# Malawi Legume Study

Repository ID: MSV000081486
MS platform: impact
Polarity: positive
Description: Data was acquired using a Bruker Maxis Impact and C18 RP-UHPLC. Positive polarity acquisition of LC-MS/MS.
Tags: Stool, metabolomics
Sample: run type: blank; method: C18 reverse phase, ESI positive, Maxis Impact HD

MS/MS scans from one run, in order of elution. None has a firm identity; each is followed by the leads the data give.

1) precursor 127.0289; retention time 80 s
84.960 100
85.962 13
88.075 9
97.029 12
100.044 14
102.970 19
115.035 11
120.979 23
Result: Small ions: 97.029 C5H5O2+. No formula scored well. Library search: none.

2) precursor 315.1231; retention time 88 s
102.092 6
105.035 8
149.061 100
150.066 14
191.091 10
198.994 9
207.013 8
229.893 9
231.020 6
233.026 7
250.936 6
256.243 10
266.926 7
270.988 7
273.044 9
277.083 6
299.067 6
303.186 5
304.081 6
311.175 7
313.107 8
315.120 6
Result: C18H19O5+; most likely C18H18O5 as [M+H]+. No structure assigned.
Possible structures for C18H18O5 [M+H]+ (probability): Diethylene glycol dibenzoate, O=C(OCCOCCOC(=O)c1ccccc1)c1ccccc1 0.37; not listed 0.63
Peaks: 315.120 C18H19O5+ (precursor); 149.061 C9H9O2+

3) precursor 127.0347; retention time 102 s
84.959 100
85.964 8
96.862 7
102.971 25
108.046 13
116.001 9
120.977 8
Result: Likely inorganic or metal-containing ion.

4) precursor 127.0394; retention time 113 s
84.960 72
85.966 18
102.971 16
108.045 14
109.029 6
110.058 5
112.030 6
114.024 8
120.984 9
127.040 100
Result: Ion formula probably C6H7O3+. This spectrum alone may not be enough to confirm it. Much of the strong signal is not assigned to this ion.

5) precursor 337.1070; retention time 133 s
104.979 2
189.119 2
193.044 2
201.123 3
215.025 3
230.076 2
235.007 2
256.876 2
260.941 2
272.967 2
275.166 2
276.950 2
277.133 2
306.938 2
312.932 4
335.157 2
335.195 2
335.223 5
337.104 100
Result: The ion is C18H18NaO5+. This ion alone may not settle the call.

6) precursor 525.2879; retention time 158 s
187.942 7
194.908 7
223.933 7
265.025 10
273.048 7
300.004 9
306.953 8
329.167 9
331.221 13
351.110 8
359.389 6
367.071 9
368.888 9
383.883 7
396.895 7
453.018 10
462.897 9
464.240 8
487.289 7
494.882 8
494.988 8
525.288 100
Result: The ion is C22H46NaO12+. This ion alone may not settle the call.

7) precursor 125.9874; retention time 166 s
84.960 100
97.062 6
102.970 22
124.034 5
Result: Likely inorganic or metal-containing ion.

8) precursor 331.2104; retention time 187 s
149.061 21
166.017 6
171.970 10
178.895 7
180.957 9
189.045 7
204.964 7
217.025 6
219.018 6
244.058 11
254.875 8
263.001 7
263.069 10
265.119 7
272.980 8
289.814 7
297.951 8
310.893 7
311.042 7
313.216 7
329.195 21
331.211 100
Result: No formula scored well. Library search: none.

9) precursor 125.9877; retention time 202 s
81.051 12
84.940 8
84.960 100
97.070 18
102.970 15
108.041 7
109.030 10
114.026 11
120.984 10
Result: Likely calcium adduct ion: CaC3H4NO2+.

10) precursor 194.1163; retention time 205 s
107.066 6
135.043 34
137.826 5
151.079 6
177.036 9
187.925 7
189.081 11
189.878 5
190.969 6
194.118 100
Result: Ion formula probably C11H16NO2+. This scan alone may not settle the call.

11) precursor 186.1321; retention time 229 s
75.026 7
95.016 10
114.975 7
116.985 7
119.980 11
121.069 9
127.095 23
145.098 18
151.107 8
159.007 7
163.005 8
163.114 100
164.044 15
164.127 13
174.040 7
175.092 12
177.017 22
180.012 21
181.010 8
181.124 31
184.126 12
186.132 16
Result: No formula scored well. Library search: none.

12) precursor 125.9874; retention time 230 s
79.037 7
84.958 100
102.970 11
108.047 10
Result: Likely calcium adduct ion: CaC3H4NO2+.

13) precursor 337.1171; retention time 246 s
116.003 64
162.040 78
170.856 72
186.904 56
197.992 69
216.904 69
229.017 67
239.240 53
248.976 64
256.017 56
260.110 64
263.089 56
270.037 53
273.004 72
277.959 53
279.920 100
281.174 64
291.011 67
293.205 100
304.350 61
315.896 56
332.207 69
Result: Ion formula probably C17H18N2NaO4+. This ion alone may not settle the call.

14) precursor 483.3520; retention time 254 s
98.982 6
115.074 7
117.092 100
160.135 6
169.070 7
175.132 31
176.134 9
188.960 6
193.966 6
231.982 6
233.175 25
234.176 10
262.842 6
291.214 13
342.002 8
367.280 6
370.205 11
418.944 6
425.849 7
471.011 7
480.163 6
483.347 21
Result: [M+H]+ of C24H50O9, probably PPG (8), CC(O)COC(C)COC(C)COC(C)COC(C)COC(C)COC(C)COC(C)CO.
Possible structures for C24H50O9 [M+H]+ (probability): PPG (8), CC(O)COC(C)COC(C)COC(C)COC(C)COC(C)COC(C)COC(C)CO 0.85; CC(O)COC(C)COC(C)COC(C)COCC(C)OCC(C)OCC(C)OCC(C)O 0.04; not listed 0.11
Peaks: 483.347 C24H51O9+ (precursor); 233.175 C12H25O4+; 175.132 C9H19O3+; 169.070 C5H13O6+; 117.092 C6H13O2+; 115.074 C6H11O2+

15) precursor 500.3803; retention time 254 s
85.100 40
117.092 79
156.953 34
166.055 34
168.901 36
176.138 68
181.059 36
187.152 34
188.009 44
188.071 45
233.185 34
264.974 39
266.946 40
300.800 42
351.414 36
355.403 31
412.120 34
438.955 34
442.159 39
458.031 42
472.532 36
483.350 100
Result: The ion is C24H54NO9+. This scan alone may not settle the call. Much of the strong signal is not assigned to this ion.

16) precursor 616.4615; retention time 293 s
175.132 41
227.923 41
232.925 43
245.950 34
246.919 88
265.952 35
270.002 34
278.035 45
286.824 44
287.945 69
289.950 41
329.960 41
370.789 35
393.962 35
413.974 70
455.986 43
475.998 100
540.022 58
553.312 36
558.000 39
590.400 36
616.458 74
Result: Ion formula probably C30H66NO11+. This scan alone may not settle the call. Much of the strong signal is not assigned to this ion.

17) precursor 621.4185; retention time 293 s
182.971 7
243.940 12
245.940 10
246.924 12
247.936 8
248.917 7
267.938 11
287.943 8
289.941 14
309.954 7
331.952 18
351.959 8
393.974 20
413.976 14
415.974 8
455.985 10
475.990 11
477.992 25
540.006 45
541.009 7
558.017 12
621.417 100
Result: The ion is C30H62NaO11+. This ion alone may not settle the call. Much of the strong signal is not assigned to this ion.

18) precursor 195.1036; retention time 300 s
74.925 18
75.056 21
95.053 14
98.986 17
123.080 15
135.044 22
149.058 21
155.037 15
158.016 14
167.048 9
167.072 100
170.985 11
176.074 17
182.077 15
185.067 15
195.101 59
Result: Mass differences fit C2H4 to 167.072. No formula scored well. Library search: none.

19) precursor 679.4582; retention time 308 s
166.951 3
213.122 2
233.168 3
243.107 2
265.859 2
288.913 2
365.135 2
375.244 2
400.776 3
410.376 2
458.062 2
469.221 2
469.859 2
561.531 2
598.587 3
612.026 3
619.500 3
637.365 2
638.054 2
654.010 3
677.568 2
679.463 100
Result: Ion formula probably C33H68NaO12+. This ion alone may not settle the call.

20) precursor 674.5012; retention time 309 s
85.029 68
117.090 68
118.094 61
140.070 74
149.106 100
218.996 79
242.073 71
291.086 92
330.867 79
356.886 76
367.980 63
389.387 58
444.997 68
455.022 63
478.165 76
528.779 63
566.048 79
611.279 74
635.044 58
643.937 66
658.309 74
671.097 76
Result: Ion formula probably C33H72NO12+. This scan alone may not settle the call. Much of the strong signal is not assigned to this ion.

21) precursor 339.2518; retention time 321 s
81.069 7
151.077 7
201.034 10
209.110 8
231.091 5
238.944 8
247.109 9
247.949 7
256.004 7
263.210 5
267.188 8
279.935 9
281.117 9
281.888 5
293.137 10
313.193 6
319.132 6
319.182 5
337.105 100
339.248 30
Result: Ion formula probably C18H36NaO4+. This scan alone may not settle the call. Much of the strong signal is not assigned to this ion.

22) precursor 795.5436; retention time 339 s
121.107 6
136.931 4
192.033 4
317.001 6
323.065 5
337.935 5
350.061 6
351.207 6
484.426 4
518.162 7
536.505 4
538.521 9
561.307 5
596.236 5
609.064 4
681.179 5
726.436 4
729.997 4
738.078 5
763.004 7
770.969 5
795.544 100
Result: Ion formula probably C39H80NaO14+. This ion alone may not settle the call.
